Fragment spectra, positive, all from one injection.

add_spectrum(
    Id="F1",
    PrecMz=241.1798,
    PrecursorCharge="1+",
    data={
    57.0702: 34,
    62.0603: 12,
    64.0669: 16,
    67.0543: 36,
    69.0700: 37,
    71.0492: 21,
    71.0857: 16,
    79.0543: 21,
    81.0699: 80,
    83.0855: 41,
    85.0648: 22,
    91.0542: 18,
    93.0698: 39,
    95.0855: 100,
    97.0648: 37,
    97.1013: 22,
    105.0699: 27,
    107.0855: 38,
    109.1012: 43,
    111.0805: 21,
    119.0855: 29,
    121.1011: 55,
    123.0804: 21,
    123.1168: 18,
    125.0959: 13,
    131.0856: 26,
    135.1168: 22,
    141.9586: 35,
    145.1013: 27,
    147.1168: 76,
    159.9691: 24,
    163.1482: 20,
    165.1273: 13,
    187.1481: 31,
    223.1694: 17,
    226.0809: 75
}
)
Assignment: Losses from the precursor: H2O to 223.1694, 3 H2O to 187.1481. Ion C14H25O3+, likely [M+H]+ of C14H24O3; structure open. tR 590 s. Collision energy 40.

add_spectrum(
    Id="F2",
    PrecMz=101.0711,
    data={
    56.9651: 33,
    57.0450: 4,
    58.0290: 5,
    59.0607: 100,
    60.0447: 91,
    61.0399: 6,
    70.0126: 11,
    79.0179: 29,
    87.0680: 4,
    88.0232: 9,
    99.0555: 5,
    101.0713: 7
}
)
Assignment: Losses from the precursor: C2H2O to 59.0607. Best ion formula, uncertain: C4H9N2O+. tR 588 s. Collision energy 40.

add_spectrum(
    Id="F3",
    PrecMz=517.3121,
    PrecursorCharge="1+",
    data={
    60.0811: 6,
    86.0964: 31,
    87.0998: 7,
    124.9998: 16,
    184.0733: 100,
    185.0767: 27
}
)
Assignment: Small ions: 86.0964 C5H12N+, 60.0811 C3H10N+. tR 591 s. Collision energy 40.

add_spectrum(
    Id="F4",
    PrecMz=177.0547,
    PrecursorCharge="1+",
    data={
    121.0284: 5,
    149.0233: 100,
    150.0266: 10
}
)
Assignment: Losses from the precursor: C2H4 to 149.0233. [M+H-H2O]+ of C10H10O4, probably Monoethyl phthalate, CCOC(=O)c1ccccc1C(=O)O. tR 586 s. Collision energy 40.
Candidates for C10H10O4 [M+H-H2O]+, with the chance of each: Monoethyl phthalate, CCOC(=O)c1ccccc1C(=O)O: 0.75; none of these: 0.25

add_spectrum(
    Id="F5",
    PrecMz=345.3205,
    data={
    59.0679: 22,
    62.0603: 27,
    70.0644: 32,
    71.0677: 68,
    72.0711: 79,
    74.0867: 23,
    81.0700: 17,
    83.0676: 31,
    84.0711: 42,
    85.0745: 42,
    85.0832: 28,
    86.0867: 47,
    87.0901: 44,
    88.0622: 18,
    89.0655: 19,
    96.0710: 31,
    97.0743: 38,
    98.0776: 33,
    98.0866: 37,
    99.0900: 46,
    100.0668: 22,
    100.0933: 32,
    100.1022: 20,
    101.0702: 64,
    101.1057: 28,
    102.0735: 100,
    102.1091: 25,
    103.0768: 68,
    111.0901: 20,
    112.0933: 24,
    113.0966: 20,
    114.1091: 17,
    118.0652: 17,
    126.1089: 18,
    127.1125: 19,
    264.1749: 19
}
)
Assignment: Small ions: 118.0652 C8H8N+, 113.0966 C7H13O+, 62.0603 C2H8NO+. tR 584 s. Collision energy 40.

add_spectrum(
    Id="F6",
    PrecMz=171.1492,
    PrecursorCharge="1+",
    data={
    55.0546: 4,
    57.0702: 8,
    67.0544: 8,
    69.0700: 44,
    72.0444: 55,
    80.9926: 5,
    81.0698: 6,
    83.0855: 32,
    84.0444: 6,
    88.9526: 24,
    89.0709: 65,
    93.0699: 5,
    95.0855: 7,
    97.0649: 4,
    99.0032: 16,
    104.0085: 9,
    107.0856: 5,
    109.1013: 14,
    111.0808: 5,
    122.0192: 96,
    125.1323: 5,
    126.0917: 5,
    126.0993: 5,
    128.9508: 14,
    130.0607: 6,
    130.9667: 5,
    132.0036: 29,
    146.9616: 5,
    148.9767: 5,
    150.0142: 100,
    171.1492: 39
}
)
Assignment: Ion C9H19N2O+, likely [M+H]+ of C9H18N2O; structure open. Much of the strong signal is not assigned to this ion. tR 590 s. Collision energy 40.

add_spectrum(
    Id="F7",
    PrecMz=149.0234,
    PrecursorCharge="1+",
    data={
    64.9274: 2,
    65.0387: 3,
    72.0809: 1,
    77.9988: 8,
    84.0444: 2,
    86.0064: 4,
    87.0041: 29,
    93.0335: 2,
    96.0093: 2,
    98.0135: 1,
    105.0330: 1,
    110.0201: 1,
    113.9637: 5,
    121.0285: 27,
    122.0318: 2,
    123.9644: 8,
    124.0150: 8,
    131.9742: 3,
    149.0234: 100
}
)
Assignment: Losses from the precursor: CO to 121.0285. Fragment formulas: 121.0285 C7H5O2+, 93.0335 C6H5O+, 65.0387 C5H5+. Best ion formula, uncertain: C8H5O3+. Possibly formed in the source. tR 586 s. Collision energy 40.

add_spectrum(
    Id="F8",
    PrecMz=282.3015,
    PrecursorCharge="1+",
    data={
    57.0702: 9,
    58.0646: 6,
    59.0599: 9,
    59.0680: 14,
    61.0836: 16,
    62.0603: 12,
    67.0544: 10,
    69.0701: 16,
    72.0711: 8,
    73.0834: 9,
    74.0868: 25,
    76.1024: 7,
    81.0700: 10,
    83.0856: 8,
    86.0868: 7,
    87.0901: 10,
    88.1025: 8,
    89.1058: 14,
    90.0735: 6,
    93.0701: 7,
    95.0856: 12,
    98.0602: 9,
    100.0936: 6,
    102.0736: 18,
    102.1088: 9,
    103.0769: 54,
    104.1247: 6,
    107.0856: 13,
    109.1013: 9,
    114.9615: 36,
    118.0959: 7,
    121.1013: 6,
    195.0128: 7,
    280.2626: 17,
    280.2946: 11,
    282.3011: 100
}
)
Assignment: Small ions: 69.0701 C5H9+, 67.0544 C5H7+, 62.0603 C2H8NO+. tR 587 s. Collision energy 40.

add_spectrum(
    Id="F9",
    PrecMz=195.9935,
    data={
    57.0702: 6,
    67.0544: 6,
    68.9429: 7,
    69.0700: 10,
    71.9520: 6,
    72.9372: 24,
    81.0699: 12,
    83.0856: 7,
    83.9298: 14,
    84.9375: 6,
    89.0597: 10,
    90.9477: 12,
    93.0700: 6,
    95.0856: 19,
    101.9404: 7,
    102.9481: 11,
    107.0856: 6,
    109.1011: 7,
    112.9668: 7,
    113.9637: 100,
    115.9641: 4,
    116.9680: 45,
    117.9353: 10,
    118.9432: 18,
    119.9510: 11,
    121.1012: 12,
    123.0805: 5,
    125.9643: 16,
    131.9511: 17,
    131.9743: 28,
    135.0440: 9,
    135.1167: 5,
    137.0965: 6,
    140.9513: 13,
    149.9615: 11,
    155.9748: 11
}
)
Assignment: Likely inorganic or metal-containing ion. tR 590 s. Collision energy 40.

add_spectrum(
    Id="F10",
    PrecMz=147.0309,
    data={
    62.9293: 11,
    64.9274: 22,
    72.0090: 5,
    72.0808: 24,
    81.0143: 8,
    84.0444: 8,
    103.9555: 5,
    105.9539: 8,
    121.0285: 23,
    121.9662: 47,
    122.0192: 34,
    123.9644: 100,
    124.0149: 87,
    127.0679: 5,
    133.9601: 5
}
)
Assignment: Likely inorganic or metal-containing ion. The spectrum may be mixed. tR 591 s. Collision energy 40.

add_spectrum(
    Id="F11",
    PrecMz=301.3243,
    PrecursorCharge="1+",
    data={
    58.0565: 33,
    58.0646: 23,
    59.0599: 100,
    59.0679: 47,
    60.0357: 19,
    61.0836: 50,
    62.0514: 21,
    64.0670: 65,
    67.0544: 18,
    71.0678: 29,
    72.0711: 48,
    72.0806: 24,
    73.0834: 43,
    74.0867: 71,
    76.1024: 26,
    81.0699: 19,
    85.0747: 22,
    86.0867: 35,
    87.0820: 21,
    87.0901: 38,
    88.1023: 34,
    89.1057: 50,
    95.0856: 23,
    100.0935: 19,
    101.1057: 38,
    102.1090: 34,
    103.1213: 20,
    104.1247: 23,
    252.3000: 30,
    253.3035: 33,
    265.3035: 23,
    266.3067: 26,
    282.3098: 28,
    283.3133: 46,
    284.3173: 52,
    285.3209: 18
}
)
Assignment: Losses from the precursor: H2O to 283.3133, 2 H2O to 265.3035. Small ions: 95.0856 C7H11+, 81.0699 C6H9+, 72.0806 C4H10N+. tR 587 s. Collision energy 40.

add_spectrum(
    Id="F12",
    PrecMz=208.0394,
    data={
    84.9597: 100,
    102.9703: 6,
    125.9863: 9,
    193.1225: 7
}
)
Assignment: Likely inorganic or metal-containing ion. tR 589 s. Collision energy 40.

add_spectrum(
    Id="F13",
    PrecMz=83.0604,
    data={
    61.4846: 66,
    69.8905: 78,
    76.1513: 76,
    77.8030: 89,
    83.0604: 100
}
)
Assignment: The ion is C4H7N2+. A better scan would help confirm this. Much of the strong signal is not assigned to this ion. tR 588 s. Collision energy 40.

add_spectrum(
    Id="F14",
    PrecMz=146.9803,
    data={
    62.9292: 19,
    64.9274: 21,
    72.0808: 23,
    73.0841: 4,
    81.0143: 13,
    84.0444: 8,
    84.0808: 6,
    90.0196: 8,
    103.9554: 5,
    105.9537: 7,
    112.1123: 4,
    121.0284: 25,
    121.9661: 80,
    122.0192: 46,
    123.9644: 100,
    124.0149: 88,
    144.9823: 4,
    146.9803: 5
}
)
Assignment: Not annotated. tR 590 s. Collision energy 40.

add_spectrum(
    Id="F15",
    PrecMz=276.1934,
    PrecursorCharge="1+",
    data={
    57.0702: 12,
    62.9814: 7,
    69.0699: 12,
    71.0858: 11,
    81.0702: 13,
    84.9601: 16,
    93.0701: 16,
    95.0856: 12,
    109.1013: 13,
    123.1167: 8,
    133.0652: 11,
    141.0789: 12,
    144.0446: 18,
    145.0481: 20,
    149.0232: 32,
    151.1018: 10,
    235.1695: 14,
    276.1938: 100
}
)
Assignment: The ion is C15H27NNaO2+. This ion alone may not settle the call. tR 591 s. Collision energy 40.

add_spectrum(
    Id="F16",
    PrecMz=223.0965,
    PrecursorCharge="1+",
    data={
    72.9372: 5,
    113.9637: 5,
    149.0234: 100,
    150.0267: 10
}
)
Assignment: [M+H]+ of C12H14O4; probably Diethyl phthalate, CCOC(=O)c1ccccc1C(=O)OCC or a near isomer. tR 586 s. Collision energy 40.
Candidates for C12H14O4 [M+H]+, with the chance of each: Diethyl phthalate, CCOC(=O)c1ccccc1C(=O)OCC: 0.46; none of these: 0.54

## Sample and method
Organism: Caenorhabditis elegans
Extract: Unfractionated
Method: positive mode
Treatment: heat shock
Title: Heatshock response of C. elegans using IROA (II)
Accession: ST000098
